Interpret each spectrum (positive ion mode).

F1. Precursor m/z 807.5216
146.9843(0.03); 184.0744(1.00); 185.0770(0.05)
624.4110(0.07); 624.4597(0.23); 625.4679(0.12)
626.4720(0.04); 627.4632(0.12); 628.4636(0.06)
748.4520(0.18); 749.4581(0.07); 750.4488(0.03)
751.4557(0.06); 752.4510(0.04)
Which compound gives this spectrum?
Precursor loses C3H9N to 748.4520, C6H12O6 to 627.4632. Retention 474 s.

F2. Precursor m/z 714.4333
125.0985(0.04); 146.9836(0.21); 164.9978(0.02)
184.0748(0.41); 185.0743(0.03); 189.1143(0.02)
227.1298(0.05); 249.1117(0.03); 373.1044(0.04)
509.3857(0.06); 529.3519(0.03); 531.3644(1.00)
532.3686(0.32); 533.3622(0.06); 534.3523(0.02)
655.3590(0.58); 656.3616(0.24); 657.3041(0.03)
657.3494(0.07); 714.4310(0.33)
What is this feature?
Precursor loses C3H9N to 655.3590. Tentative composition C35H66NNaO10P+. Retention 391 s.

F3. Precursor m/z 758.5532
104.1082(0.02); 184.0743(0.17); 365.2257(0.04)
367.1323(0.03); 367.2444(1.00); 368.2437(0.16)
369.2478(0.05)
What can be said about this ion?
Tentative formulas, best first: C43H77NNaO8+ 0.13. Retention 306 s.

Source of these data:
Source given for the study: animalia
Mass spectrometer: maXis
Preparation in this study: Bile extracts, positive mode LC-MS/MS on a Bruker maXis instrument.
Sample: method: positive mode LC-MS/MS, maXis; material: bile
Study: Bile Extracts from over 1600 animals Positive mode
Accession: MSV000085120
